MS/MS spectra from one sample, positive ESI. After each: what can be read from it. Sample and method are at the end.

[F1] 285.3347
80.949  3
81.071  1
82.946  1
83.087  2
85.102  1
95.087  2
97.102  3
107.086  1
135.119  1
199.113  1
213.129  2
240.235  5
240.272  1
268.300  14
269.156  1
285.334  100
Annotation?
Small ions: 81.071 C6H9+. Retention 293 s.

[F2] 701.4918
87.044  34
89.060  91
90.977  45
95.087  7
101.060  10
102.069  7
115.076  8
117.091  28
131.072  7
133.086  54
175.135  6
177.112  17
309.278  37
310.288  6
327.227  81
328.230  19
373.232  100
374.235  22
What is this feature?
Small ions: 115.076 C6H11O2+, 101.060 C5H9O2+, 89.060 C4H9O2+, 87.044 C4H7O2+. Retention 341 s.

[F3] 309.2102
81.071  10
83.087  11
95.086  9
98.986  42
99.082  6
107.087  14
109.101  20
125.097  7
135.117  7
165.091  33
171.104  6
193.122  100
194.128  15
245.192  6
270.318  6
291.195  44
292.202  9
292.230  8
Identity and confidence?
Small ions: 135.117 C10H15+, 109.101 C8H13+, 95.086 C7H11+, 81.071 C6H9+. Retention 312 s.

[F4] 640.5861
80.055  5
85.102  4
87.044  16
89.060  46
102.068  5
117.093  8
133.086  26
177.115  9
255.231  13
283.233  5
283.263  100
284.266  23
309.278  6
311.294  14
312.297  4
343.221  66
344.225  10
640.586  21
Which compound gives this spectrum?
The ion is C39H78NO5+. This scan alone may not settle the call. Retention 331 s.

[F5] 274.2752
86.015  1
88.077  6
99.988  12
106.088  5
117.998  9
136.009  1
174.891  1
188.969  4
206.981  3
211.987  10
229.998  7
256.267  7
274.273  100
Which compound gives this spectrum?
The ion is C16H36NO2+. Retention 252 s.

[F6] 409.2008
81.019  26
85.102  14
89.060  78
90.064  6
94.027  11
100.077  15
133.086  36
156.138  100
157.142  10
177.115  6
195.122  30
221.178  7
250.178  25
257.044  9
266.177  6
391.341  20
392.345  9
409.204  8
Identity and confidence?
Small ions: 89.060 C4H9O2+, 85.102 C6H13+. Retention 347 s.

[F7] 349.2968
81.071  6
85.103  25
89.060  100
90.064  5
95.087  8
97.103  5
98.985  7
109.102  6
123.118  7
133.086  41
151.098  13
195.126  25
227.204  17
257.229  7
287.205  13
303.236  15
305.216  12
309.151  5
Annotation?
Small ions: 123.118 C9H15+, 89.060 C4H9O2+. Retention 326 s.

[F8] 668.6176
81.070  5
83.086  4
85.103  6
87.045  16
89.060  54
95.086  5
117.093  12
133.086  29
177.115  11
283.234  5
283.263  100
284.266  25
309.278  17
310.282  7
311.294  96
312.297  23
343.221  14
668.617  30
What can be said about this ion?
Small ions: 89.060 C4H9O2+, 87.045 C4H7O2+, 81.070 C6H9+. Retention 332 s.

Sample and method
MS platform: Q Exactive
This injection: run type: blank
Title: MS Group 4 Person 4.1 through 4.4
MassIVE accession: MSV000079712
